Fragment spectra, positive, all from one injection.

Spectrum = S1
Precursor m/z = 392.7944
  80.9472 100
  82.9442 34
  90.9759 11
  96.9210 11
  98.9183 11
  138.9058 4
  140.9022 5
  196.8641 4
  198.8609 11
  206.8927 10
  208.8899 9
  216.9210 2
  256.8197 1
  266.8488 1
Likely inorganic or metal-containing ion. Estimated probability 0.80. Retention 58 s.

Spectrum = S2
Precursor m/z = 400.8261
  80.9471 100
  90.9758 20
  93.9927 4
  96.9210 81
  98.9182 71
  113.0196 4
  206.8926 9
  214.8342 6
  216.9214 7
Likely inorganic or metal-containing ion. Estimated probability 0.80. Retention 58 s.

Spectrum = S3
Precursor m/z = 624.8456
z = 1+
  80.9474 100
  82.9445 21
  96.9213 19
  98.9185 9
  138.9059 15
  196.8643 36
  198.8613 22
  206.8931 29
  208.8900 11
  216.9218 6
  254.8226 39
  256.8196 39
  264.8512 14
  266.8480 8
Likely inorganic or metal-containing ion. Estimated probability 0.80. Retention 57 s.

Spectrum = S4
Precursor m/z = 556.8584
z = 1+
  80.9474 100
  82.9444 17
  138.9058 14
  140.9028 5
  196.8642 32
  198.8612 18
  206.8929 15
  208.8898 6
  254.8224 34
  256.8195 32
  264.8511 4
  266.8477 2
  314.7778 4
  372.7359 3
Likely inorganic or metal-containing ion. Estimated probability 0.80. Retention 58 s.

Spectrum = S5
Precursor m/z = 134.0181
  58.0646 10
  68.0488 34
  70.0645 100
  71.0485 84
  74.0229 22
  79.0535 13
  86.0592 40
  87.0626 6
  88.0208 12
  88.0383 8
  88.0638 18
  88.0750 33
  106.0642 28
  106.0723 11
No annotation. Retention 61 s.

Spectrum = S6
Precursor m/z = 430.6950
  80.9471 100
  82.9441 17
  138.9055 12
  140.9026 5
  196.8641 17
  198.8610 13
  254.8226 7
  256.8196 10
Likely inorganic or metal-containing ion. Estimated probability 0.80. Retention 59 s.

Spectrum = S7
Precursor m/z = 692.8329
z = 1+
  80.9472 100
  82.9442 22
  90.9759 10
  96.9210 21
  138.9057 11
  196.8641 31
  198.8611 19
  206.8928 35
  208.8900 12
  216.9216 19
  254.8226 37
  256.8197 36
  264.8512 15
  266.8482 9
Likely inorganic or metal-containing ion. Estimated probability 0.80. Retention 57 s.

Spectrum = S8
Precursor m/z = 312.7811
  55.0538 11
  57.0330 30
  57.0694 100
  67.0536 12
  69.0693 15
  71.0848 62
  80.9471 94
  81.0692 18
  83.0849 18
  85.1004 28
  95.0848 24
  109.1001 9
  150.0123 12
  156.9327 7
Likely salt cluster ion: Cl5Na6+. This scan alone may not settle the call. Estimated probability 0.87. Retention 61 s.

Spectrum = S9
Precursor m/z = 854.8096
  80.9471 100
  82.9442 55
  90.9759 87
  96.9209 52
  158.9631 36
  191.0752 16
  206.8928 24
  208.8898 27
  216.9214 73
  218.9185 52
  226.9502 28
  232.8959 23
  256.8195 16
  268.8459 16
Likely salt cluster ion: C12H12O24Na12K+. This scan alone may not settle the call. Estimated probability 0.91. Retention 57 s.

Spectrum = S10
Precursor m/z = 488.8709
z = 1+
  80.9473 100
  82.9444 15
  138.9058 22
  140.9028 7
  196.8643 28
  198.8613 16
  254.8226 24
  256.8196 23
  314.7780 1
Likely inorganic or metal-containing ion. Estimated probability 0.80. Retention 57 s.

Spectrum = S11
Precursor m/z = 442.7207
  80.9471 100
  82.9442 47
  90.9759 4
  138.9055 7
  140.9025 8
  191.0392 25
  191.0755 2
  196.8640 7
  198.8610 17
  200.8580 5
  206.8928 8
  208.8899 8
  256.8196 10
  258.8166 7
Likely inorganic or metal-containing ion. Estimated probability 0.80. Retention 60 s.

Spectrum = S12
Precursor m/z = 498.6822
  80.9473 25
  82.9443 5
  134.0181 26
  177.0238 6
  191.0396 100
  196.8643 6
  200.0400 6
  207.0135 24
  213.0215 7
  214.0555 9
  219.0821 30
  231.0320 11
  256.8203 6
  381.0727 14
Likely inorganic or metal-containing ion. This scan alone may not settle the call. Estimated probability 0.74. Retention 60 s.

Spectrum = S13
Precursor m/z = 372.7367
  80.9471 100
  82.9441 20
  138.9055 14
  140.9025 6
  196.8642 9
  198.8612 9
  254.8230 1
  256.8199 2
Likely inorganic or metal-containing ion. Estimated probability 0.80. Retention 59 s.

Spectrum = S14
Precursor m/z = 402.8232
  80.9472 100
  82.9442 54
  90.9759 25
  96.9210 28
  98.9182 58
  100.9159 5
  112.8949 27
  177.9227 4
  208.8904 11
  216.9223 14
Likely inorganic or metal-containing ion. Estimated probability 0.80. Retention 58 s.

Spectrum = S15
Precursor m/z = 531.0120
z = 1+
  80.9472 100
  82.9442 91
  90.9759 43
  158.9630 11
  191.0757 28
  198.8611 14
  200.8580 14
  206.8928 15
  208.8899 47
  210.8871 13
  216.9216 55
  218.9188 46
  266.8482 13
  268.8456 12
Likely inorganic or metal-containing ion. Estimated probability 0.80. Retention 56 s.

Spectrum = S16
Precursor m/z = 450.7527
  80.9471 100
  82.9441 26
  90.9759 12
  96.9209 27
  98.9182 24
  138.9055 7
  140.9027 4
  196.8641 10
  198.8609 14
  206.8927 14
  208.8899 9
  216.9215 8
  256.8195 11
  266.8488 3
Likely inorganic or metal-containing ion. Estimated probability 0.80. Retention 59 s.

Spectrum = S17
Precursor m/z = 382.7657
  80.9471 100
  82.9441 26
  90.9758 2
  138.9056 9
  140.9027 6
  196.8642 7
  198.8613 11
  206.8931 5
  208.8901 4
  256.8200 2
Likely inorganic or metal-containing ion. Estimated probability 0.80. Retention 59 s.

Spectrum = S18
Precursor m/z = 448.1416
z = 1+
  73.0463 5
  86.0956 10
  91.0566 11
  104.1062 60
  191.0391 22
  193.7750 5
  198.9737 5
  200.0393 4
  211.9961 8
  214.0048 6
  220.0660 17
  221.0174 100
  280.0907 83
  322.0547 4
Low-mass fragments fit 104.1062 C5H14NO+, 86.0956 C5H12N+. Commonly read as 104.1062 (choline), though other structures fit. Retention 63 s.

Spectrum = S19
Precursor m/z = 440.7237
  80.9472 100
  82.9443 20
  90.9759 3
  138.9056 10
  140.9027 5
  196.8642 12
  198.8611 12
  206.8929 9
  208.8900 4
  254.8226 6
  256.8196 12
Likely inorganic or metal-containing ion. Estimated probability 0.80. Retention 59 s.

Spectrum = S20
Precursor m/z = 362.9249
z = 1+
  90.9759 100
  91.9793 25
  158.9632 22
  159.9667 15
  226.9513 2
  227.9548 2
Likely inorganic or metal-containing ion. Estimated probability 0.80. Retention 56 s.

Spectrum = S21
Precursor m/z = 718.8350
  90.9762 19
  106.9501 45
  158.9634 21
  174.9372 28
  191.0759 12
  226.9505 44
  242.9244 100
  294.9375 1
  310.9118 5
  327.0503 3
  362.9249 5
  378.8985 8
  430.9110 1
Likely salt cluster ion: C10H10O20Na10K+. Estimated probability 0.83. Retention 55 s.

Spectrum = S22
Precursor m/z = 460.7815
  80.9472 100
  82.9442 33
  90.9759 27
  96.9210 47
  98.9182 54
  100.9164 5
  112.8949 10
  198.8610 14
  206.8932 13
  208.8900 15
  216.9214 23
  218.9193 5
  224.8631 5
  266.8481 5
Likely inorganic or metal-containing ion. Estimated probability 0.80. Retention 59 s.

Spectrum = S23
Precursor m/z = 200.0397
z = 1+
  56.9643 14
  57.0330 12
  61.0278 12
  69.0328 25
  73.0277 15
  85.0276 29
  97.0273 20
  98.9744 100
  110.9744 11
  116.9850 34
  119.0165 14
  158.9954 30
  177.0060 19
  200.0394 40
Unknown. Retention 61 s.

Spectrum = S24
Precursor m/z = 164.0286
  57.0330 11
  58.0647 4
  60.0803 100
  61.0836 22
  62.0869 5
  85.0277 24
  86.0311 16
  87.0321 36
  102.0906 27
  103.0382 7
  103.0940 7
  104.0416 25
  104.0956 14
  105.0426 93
Not annotated. Retention 63 s.

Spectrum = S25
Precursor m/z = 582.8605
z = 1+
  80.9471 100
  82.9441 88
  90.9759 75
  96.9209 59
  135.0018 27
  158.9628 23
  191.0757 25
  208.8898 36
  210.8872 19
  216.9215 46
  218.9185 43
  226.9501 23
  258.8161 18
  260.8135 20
Likely inorganic or metal-containing ion. Estimated probability 0.80. Retention 56 s.

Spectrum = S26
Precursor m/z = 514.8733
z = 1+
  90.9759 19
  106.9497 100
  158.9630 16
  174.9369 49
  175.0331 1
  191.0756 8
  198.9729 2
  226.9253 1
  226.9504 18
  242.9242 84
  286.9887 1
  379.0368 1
Likely inorganic or metal-containing ion. Estimated probability 0.80. Retention 56 s.

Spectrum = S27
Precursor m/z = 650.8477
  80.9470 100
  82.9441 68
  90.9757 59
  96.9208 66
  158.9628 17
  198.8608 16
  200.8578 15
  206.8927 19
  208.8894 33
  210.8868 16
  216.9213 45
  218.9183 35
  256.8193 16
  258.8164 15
Likely inorganic or metal-containing ion. Estimated probability 0.80. Retention 57 s.

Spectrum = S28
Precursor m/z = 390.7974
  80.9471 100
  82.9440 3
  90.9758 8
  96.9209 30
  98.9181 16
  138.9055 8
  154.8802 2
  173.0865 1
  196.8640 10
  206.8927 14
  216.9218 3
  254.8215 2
Likely inorganic or metal-containing ion. Estimated probability 0.80. Retention 58 s.

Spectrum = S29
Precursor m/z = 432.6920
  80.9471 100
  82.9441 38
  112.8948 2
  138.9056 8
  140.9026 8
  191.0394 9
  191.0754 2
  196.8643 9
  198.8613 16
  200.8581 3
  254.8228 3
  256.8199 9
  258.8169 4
Likely inorganic or metal-containing ion. Estimated probability 0.80. Retention 59 s.

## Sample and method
Sample origin: Homo sapiens
MS platform: Orbitrap Fusion Lumos
Run details: material: plasma (NIST SRM 1950); method: C18 HSS T3, positive mode; extract: cold ethanol protein precipitation
Title: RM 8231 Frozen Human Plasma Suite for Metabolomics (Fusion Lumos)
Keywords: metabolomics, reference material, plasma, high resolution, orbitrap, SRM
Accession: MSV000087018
